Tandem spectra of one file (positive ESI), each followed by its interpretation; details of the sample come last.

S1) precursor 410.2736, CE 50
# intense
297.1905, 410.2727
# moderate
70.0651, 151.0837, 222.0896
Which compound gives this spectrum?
Likely formula C18H37N5O4 ([M+Na]+, ion C18H37N5NaO4+). This scan alone may not settle the call. Estimated probability 0.91. Observed at 946 s.
Chance of each structure for C18H37N5O4 [M+Na]+: 0.11 Lys-Lys-Ile, CCC(C)C(NC(=O)C(CCCCN)NC(=O)C(N)CCCCN)C(=O)O; 0.04 Lys-Lys-Leu, CC(C)CC(NC(=O)C(CCCCN)NC(=O)C(N)CCCCN)C(=O)O; 0.85 none of these

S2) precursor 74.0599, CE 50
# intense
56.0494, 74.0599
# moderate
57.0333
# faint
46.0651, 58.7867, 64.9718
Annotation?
Losses from the precursor: NH3 to 57.0333, H2O to 56.0494. Likely formula C3H7NO ([M+H]+, ion C3H8NO+). Estimated probability 0.89. Observed at 946 s.
Chance of each structure for C3H7NO [M+H]+: 0.39 Aminoacetone, CC(=O)CN; 0.09 Propanamide, CCC(N)=O; 0.03 2-aminoprop-2-en-1-ol, C=C(N)CO; 0.49 none of these

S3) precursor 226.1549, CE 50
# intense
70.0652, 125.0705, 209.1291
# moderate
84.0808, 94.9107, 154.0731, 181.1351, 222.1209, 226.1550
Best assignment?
Losses from the precursor: NH3 to 209.1291. Likely formula C11H19N3O2 ([M+H]+, ion C11H20N3O2+). Likely class: Carboxylic acids and derivatives. Estimated probability 0.82. Observed at 948 s.
Chance of each structure for C11H19N3O2 [M+H]+: 0.30 NCCCCC1NC(=O)C2CCCN2C1=O; 0.70 none of these

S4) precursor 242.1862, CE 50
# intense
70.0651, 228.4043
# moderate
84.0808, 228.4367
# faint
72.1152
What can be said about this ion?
Best ion formula, uncertain: C12H24N3O2+. Estimated probability 0.71. Observed at 948 s.

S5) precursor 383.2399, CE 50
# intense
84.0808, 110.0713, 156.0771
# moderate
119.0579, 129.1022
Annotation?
Tentatively CC(C)C(NC(=O)C(N)CCCCN)C(=O)NC(Cc1cnc[nH]1)C(=O)O or a related isomer (C17H30N6O4, [M+H]+). Likely class: Polypeptides. Estimated probability 0.61. Observed at 948 s.
Chance of each structure for C17H30N6O4 [M+H]+: 0.61 CC(C)C(NC(=O)C(N)CCCCN)C(=O)NC(Cc1cnc[nH]1)C(=O)O; 0.39 none of these

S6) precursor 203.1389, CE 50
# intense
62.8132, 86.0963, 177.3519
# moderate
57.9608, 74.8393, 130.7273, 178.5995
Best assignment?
Composition C9H19N2O3+; not identified further. This scan alone may not settle the call. Some main peaks are unassigned, so the spectrum may be mixed. Observed at 949 s.

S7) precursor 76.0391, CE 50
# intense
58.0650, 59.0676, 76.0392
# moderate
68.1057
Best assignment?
Best ion formula, uncertain: C2H6NO2+. Some main peaks are unassigned, so the spectrum may be mixed. Observed at 949 s.

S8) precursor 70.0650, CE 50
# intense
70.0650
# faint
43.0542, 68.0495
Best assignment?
Losses from the precursor: HCN to 43.0542. Composition C4H8N+; not identified further. Estimated probability 0.99. Observed at 950 s.

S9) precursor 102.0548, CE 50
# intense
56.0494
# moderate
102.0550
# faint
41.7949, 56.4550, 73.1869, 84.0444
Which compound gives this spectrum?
Losses from the precursor: CH2O2 to 56.0494. Composition C4H8NO2+; not identified further. Possibly formed in the source. Estimated probability 1.00. Observed at 950 s.

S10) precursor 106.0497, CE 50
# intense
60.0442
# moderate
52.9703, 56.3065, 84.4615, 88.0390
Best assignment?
Losses from the precursor: H2O to 88.0390, CH2O2 to 60.0442. Likely formula C3H7NO3 ([M+H]+, ion C3H8NO3+). Estimated probability 0.85. Observed at 950 s.
Chance of each structure for C3H7NO3 [M+H]+: 0.43 SERINE, NC(CO)C(=O)O; 0.07 1-amino-1,3-dihydroxypropan-2-one, NC(O)C(=O)CO; 0.06 2-amino-2-hydroxypropanoic acid, CC(N)(O)C(=O)O; 0.06 2,2-dihydroxypropanamide, CC(O)(O)C(N)=O; 0.38 none of these

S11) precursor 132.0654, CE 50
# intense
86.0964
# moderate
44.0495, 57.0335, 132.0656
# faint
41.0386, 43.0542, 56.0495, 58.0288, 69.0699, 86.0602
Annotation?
Composition C5H10NO3+; not identified further. Some main peaks are unassigned, so the spectrum may be mixed. The spectrum may be mixed. Observed at 951 s.

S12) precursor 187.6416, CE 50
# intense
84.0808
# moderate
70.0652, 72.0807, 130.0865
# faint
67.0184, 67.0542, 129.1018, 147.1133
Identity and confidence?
No annotation. Observed at 951 s.

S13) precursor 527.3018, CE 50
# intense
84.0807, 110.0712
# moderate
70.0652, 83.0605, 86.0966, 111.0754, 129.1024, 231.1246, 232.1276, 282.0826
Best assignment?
Likely formula C23H39N7O7 ([M+H]+, ion C23H40N7O7+). Likely class: Polypeptides. What was isolated is the M+1 isotope of that ion. Estimated probability 0.93. Observed at 951 s.

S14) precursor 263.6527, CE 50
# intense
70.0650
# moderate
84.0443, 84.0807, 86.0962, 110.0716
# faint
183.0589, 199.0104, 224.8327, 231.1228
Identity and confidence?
No annotation. Observed at 951 s.

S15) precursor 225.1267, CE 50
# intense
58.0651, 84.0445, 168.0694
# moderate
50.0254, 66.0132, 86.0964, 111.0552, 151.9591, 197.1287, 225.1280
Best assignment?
Composition C8H21N2O3S+; not identified further. This scan alone may not settle the call. Estimated probability 0.97. The spectrum may be mixed. Observed at 951 s.
Chance of each structure for C8H21N2O3S [M]+: 0.22 3-aminopropyl-dimethyl-(3-sulfopropyl)azanium, C[N+](C)(CCCN)CCCS(=O)(=O)O; 0.78 none of these

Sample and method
Organism or sample type: Escherichia coli
Instrument: Thermo Orbitrap Exploris 240
Material: culture supernatant
Time: 4 h
Strain: clinical isolate
Dose: 4x MIC
Project: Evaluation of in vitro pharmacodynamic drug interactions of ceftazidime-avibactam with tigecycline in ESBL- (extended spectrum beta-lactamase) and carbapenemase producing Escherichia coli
